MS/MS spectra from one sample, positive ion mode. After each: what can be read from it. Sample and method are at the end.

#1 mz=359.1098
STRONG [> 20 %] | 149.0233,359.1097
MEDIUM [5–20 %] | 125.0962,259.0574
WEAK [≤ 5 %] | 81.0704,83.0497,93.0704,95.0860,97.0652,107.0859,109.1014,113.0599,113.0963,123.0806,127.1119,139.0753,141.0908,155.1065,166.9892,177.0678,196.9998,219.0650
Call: Ion formula probably C17H20NaO7+. This ion alone may not settle the call. tR 4.0 min.
Assigned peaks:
m/z 359.1097 C17H20NaO7+ (precursor)
m/z 259.0574 C12H12NaO5+
m/z 219.0650 C12H11O4+
m/z 155.1065 C9H15O2+
m/z 141.0908 C8H13O2+
m/z 139.0753 C8H11O2+
m/z 127.1119 C8H15O+
m/z 113.0963 C7H13O+
m/z 113.0599 C6H9O2+
m/z 109.1014 C8H13+
m/z 107.0859 C8H11+
m/z 97.0652 C6H9O+
m/z 95.0860 C7H11+
m/z 93.0704 C7H9+
m/z 83.0497 C5H7O+
m/z 81.0704 C6H9+

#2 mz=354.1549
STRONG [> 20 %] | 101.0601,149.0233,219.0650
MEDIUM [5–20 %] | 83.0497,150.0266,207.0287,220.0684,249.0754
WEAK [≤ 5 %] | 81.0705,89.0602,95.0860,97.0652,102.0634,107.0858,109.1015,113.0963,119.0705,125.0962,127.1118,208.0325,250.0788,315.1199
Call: Ion formula probably C17H24NO7+. tR 4.0 min.
Assigned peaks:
m/z 249.0754 C13H13O5+
m/z 219.0650 C12H11O4+
m/z 207.0287 C10H7O5+
m/z 127.1118 C8H15O+
m/z 119.0705 C5H11O3+
m/z 101.0601 C5H9O2+
m/z 89.0602 C4H9O2+
m/z 83.0497 C5H7O+

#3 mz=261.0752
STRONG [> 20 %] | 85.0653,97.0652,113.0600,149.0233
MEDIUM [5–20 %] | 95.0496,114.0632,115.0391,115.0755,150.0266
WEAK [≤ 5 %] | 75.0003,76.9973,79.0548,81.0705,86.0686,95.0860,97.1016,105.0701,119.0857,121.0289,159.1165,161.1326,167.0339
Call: Ion formula probably C14H13O5+. tR 4.0 min.
Assigned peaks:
m/z 115.0391 C5H7O3+
m/z 113.0600 C6H9O2+
m/z 97.0652 C6H9O+
m/z 95.0496 C6H7O+

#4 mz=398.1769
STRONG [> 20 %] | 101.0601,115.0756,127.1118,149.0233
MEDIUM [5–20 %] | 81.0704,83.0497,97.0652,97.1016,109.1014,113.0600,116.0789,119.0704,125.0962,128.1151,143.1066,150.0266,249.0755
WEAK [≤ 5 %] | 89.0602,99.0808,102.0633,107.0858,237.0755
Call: Fragments with one fitting formula: 143.1066 C8H15O2+, 127.1118 C8H15O+, 119.0704 C5H11O3+, 115.0756 C6H11O2+, 113.0600 C6H9O2+, 109.1014 C8H13+, 101.0601 C5H9O2+, 97.1016 C7H13+, 97.0652 C6H9O+, 83.0497 C5H7O+, 81.0704 C6H9+. tR 4.0 min.

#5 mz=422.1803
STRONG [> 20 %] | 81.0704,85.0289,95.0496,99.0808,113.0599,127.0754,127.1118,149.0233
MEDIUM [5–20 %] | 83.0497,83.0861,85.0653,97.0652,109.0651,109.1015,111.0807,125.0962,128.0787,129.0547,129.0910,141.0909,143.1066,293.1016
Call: Ion formula probably C21H28NO8+. This ion alone may not settle the call. tR 4.1 min.
Assigned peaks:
m/z 293.1016 C15H17O6+
m/z 143.1066 C8H15O2+
m/z 141.0909 C8H13O2+
m/z 129.0910 C7H13O2+
m/z 129.0547 C6H9O3+
m/z 127.1118 C8H15O+
m/z 127.0754 C7H11O2+
m/z 113.0599 C6H9O2+
m/z 111.0807 C7H11O+
m/z 109.1015 C8H13+
m/z 109.0651 C7H9O+
m/z 99.0808 C6H11O+
m/z 97.0652 C6H9O+
m/z 95.0496 C6H7O+
m/z 85.0653 C5H9O+
m/z 85.0289 C4H5O2+
m/z 83.0861 C6H11+
m/z 83.0497 C5H7O+
m/z 81.0704 C6H9+

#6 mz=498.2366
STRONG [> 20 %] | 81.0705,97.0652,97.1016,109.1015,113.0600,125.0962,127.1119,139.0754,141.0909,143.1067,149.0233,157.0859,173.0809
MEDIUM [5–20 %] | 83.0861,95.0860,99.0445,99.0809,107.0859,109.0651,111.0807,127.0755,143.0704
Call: Formula candidates: C21H40NO10S+ 0.27. Fragments with one fitting formula: 157.0859 C8H13O3+, 143.1067 C8H15O2+, 143.0704 C7H11O3+, 141.0909 C8H13O2+, 127.1119 C8H15O+, 127.0755 C7H11O2+, 113.0600 C6H9O2+, 111.0807 C7H11O+, 109.1015 C8H13+, 109.0651 C7H9O+, 107.0859 C8H11+, 99.0809 C6H11O+, 99.0445 C5H7O2+, 97.1016 C7H13+, 97.0652 C6H9O+, 95.0860 C7H11+, 83.0861 C6H11+, 81.0705 C6H9+. tR 4.1 min.

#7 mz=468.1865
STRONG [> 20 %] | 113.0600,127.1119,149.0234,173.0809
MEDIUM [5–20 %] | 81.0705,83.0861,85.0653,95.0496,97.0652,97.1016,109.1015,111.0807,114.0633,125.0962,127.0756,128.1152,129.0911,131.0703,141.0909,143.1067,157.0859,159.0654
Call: Formula candidates: C22H30NO10+ 0.84. Top candidate: [M+NH4]+ of C22H26O10. Under C22H30NO10+: peaks explained: 173.0809 C8H13O4+, 159.0654 C7H11O4+, 157.0859 C8H13O3+, 143.1067 C8H15O2+, 141.0909 C8H13O2+, 131.0703 C6H11O3+, 129.0911 C7H13O2+, 127.1119 C8H15O+, 127.0756 C7H11O2+, 113.0600 C6H9O2+, 111.0807 C7H11O+, 109.1015 C8H13+, 97.1016 C7H13+, 97.0652 C6H9O+, 95.0496 C6H7O+, 85.0653 C5H9O+, 83.0861 C6H11+, 81.0705 C6H9+. tR 4.1 min.

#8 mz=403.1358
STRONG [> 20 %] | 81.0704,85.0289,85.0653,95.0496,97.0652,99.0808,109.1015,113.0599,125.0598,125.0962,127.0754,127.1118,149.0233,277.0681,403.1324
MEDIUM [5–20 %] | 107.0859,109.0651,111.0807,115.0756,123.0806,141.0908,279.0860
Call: Formula candidates: C19H22F3O6+ 0.35; C19H24NaO8+ 0.13. Fragments with one fitting formula: 127.1118 C8H15O+, 127.0754 C7H11O2+, 125.0598 C7H9O2+, 115.0756 C6H11O2+, 113.0599 C6H9O2+, 111.0807 C7H11O+, 109.1015 C8H13+, 109.0651 C7H9O+, 107.0859 C8H11+, 99.0808 C6H11O+, 97.0652 C6H9O+, 95.0496 C6H7O+, 85.0653 C5H9O+, 85.0289 C4H5O2+, 81.0704 C6H9+. tR 4.1 min.

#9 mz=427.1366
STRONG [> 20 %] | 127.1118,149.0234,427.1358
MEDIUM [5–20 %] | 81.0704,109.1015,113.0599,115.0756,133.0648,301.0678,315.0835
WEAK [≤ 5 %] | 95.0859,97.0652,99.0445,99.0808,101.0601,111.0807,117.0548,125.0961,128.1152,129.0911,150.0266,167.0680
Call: Ion formula probably C21H24NaO8+. tR 4.1 min.
Assigned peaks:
m/z 427.1358 C21H24NaO8+ (precursor)
m/z 315.0835 C15H16NaO6+
m/z 301.0678 C14H14NaO6+
m/z 167.0680 C7H12NaO3+
m/z 133.0648 C9H9O+
m/z 129.0911 C7H13O2+
m/z 127.1118 C8H15O+
m/z 117.0548 C5H9O3+
m/z 115.0756 C6H11O2+
m/z 113.0599 C6H9O2+
m/z 111.0807 C7H11O+
m/z 109.1015 C8H13+
m/z 101.0601 C5H9O2+
m/z 99.0808 C6H11O+
m/z 99.0445 C5H7O2+
m/z 97.0652 C6H9O+
m/z 95.0859 C7H11+
m/z 81.0704 C6H9+

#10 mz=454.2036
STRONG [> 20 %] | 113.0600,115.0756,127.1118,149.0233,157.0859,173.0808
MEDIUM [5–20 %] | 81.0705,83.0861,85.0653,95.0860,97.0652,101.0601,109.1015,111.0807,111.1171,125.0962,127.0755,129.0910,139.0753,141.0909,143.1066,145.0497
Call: Fragments with one fitting formula: 157.0859 C8H13O3+, 143.1066 C8H15O2+, 141.0909 C8H13O2+, 129.0910 C7H13O2+, 127.1118 C8H15O+, 127.0755 C7H11O2+, 115.0756 C6H11O2+, 113.0600 C6H9O2+, 111.1171 C8H15+, 111.0807 C7H11O+, 109.1015 C8H13+, 101.0601 C5H9O2+, 97.0652 C6H9O+, 95.0860 C7H11+, 85.0653 C5H9O+, 83.0861 C6H11+, 81.0705 C6H9+. tR 4.1 min.

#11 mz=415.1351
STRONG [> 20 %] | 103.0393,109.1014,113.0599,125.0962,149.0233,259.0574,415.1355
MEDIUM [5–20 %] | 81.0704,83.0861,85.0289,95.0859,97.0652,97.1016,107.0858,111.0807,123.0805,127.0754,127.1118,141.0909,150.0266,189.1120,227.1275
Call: Ion formula probably C20H24NaO8+. tR 4.1 min.
Assigned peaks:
m/z 415.1355 C20H24NaO8+ (precursor)
m/z 259.0574 C12H12NaO5+
m/z 227.1275 C12H19O4+
m/z 189.1120 C9H17O4+
m/z 141.0909 C8H13O2+
m/z 127.1118 C8H15O+
m/z 127.0754 C7H11O2+
m/z 113.0599 C6H9O2+
m/z 111.0807 C7H11O+
m/z 109.1014 C8H13+
m/z 107.0858 C8H11+
m/z 103.0393 C4H7O3+
m/z 97.1016 C7H13+
m/z 97.0652 C6H9O+
m/z 95.0859 C7H11+
m/z 85.0289 C4H5O2+
m/z 83.0861 C6H11+
m/z 81.0704 C6H9+

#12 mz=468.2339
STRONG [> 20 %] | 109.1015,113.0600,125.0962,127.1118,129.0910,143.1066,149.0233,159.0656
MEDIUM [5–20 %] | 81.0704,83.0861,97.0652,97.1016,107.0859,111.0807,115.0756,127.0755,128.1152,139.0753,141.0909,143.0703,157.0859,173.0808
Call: Formula candidates: C20H39NO9P+ 0.09. Fragments with one fitting formula: 157.0859 C8H13O3+, 143.1066 C8H15O2+, 143.0703 C7H11O3+, 141.0909 C8H13O2+, 129.0910 C7H13O2+, 127.1118 C8H15O+, 127.0755 C7H11O2+, 115.0756 C6H11O2+, 113.0600 C6H9O2+, 111.0807 C7H11O+, 109.1015 C8H13+, 107.0859 C8H11+, 97.1016 C7H13+, 97.0652 C6H9O+, 83.0861 C6H11+, 81.0704 C6H9+. tR 4.1 min.

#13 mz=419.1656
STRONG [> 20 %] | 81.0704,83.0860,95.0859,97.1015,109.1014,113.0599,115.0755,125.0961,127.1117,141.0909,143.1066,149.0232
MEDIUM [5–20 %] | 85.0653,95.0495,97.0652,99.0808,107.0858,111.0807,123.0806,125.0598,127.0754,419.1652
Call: Fragments with one fitting formula: 143.1066 C8H15O2+, 127.1117 C8H15O+, 127.0754 C7H11O2+, 125.0598 C7H9O2+, 115.0755 C6H11O2+, 113.0599 C6H9O2+, 111.0807 C7H11O+, 109.1014 C8H13+, 107.0858 C8H11+, 99.0808 C6H11O+, 97.1015 C7H13+, 97.0652 C6H9O+, 95.0859 C7H11+, 95.0495 C6H7O+, 85.0653 C5H9O+, 83.0860 C6H11+, 81.0704 C6H9+. tR 4.1 min.

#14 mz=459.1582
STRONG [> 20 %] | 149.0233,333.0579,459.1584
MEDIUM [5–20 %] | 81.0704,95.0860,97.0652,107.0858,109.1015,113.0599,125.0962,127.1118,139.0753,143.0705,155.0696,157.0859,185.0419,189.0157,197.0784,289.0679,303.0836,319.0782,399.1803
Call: Formula candidates: C17H28N2NaO11+ 0.61. Top candidate: [M+Na]+ of C17H28N2O11. Under C17H28N2NaO11+: assigned ions: 289.0679 C10H13N2O8+, 197.0784 C8H14NaO4+, 189.0157 C8H6NaO4+, 185.0419 C6H10NaO5+, 157.0859 C8H13O3+, 155.0696 C8H11O3+, 143.0705 C7H11O3+, 139.0753 C8H11O2+, 127.1118 C8H15O+, 113.0599 C6H9O2+, 109.1015 C8H13+, 107.0858 C8H11+, 97.0652 C6H9O+, 95.0860 C7H11+, 81.0704 C6H9+. tR 4.1 min.

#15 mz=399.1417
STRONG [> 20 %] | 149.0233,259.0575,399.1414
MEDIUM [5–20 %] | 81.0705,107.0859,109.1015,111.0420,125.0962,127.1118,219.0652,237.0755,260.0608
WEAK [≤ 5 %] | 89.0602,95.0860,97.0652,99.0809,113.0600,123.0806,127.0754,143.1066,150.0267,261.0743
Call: Formula candidates: C20H24NaO7+ 0.25. Fragments with one fitting formula: 143.1066 C8H15O2+, 127.1118 C8H15O+, 113.0600 C6H9O2+, 109.1015 C8H13+, 107.0859 C8H11+, 99.0809 C6H11O+, 95.0860 C7H11+, 89.0602 C4H9O2+, 81.0705 C6H9+. tR 4.1 min.

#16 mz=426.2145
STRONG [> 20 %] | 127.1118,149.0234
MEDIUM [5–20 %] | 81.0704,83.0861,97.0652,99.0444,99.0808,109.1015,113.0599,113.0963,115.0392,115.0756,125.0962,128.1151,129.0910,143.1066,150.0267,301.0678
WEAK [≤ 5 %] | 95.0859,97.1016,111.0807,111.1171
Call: Formula candidates: C18H36NO8S+ 0.09. Fragments with one fitting formula: 143.1066 C8H15O2+, 129.0910 C7H13O2+, 127.1118 C8H15O+, 115.0756 C6H11O2+, 115.0392 C5H7O3+, 113.0963 C7H13O+, 113.0599 C6H9O2+, 109.1015 C8H13+, 99.0808 C6H11O+, 99.0444 C5H7O2+, 97.0652 C6H9O+, 83.0861 C6H11+, 81.0704 C6H9+. tR 4.1 min.

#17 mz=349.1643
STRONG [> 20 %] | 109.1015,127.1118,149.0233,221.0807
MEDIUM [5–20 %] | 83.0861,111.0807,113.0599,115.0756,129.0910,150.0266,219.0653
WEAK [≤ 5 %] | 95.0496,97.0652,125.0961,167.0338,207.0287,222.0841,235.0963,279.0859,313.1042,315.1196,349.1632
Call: Ion formula probably C19H25O6+. The call may need more than this one scan. tR 4.1 min.
Assigned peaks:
m/z 349.1632 C19H25O6+ (precursor)
m/z 221.0807 C12H13O4+
m/z 219.0653 C12H11O4+
m/z 167.0338 C8H7O4+
m/z 129.0910 C7H13O2+
m/z 127.1118 C8H15O+
m/z 115.0756 C6H11O2+
m/z 113.0599 C6H9O2+
m/z 111.0807 C7H11O+
m/z 109.1015 C8H13+
m/z 83.0861 C6H11+

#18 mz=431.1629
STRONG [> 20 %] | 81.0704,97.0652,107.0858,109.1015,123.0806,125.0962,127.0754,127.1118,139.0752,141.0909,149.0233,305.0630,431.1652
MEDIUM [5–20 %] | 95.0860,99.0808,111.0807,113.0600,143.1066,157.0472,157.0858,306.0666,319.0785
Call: Formula candidates: C22H27N2O5S+ 0.49. Fragments with one fitting formula: 143.1066 C8H15O2+, 141.0909 C8H13O2+, 127.1118 C8H15O+, 127.0754 C7H11O2+, 113.0600 C6H9O2+, 111.0807 C7H11O+, 109.1015 C8H13+, 107.0858 C8H11+, 99.0808 C6H11O+, 97.0652 C6H9O+, 95.0860 C7H11+, 81.0704 C6H9+. tR 4.2 min.

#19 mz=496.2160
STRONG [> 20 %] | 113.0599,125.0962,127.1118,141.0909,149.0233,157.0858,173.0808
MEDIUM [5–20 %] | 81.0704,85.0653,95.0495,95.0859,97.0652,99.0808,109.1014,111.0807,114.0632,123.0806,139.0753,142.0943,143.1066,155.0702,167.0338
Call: Formula candidates: C24H34NO10+ 0.30; C28H34NO5S+ 0.13; C22H35NNaO10+ 0.11. Fragments with one fitting formula: 157.0858 C8H13O3+, 155.0702 C8H11O3+, 143.1066 C8H15O2+, 141.0909 C8H13O2+, 127.1118 C8H15O+, 113.0599 C6H9O2+, 111.0807 C7H11O+, 109.1014 C8H13+, 99.0808 C6H11O+, 97.0652 C6H9O+, 95.0859 C7H11+, 95.0495 C6H7O+, 85.0653 C5H9O+, 81.0704 C6H9+. tR 4.2 min.

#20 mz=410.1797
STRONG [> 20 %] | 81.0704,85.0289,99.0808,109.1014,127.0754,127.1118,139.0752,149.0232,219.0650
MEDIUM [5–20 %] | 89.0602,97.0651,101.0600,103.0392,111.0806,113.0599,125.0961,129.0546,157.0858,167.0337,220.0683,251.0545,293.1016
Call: Ion formula probably C20H28NO8+. tR 4.2 min.
Assigned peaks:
m/z 293.1016 C15H17O6+
m/z 251.0545 C12H11O6+
m/z 219.0650 C12H11O4+
m/z 167.0337 C8H7O4+
m/z 157.0858 C8H13O3+
m/z 139.0752 C8H11O2+
m/z 129.0546 C6H9O3+
m/z 127.1118 C8H15O+
m/z 127.0754 C7H11O2+
m/z 113.0599 C6H9O2+
m/z 111.0806 C7H11O+
m/z 109.1014 C8H13+
m/z 103.0392 C4H7O3+
m/z 101.0600 C5H9O2+
m/z 99.0808 C6H11O+
m/z 97.0651 C6H9O+
m/z 89.0602 C4H9O2+
m/z 85.0289 C4H5O2+
m/z 81.0704 C6H9+

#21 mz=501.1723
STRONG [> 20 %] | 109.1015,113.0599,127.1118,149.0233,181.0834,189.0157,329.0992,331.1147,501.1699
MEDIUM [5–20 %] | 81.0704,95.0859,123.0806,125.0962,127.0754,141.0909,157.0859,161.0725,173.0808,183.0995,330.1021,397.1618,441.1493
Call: Ion formula probably C24H30NaO10+. tR 4.2 min.
Assigned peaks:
m/z 501.1699 C24H30NaO10+ (precursor)
m/z 397.1618 C21H26NaO6+
m/z 331.1147 C16H20NaO6+
m/z 329.0992 C16H18NaO6+
m/z 189.0157 C8H6NaO4+
m/z 183.0995 C8H16NaO3+
m/z 181.0834 C8H14NaO3+
m/z 173.0808 C8H13O4+
m/z 157.0859 C8H13O3+
m/z 141.0909 C8H13O2+
m/z 127.1118 C8H15O+
m/z 127.0754 C7H11O2+
m/z 113.0599 C6H9O2+
m/z 109.1015 C8H13+
m/z 95.0859 C7H11+
m/z 81.0704 C6H9+

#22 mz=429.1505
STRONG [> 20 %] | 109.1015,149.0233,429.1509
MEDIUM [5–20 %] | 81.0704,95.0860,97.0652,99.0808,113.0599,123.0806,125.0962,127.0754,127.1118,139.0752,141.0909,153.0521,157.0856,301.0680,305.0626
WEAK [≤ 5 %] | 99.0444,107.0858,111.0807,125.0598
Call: Formula candidates: C18H25N2O10+ 0.64. Top candidate: [M+H]+ of C18H24N2O10. Under C18H25N2O10+: fragments: 305.0626 C10H13N2O9+, 301.0680 C11H13N2O8+, 157.0856 C8H13O3+, 141.0909 C8H13O2+, 139.0752 C8H11O2+, 127.1118 C8H15O+, 127.0754 C7H11O2+, 125.0598 C7H9O2+, 113.0599 C6H9O2+, 111.0807 C7H11O+, 109.1015 C8H13+, 107.0858 C8H11+, 99.0808 C6H11O+, 99.0444 C5H7O2+, 97.0652 C6H9O+, 95.0860 C7H11+, 81.0704 C6H9+. tR 4.2 min.

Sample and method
Source given for the study: Bike
Instrument: Q Exactive
Study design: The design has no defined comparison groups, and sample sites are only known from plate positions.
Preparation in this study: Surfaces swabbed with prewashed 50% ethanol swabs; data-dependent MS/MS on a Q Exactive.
Extract: 50% ethanol swab
Material: swab of bike, helmet or lock surface
Setting: bike and helmet surfaces
Data set: Wide MS Course Human Habitat Group 1
Repository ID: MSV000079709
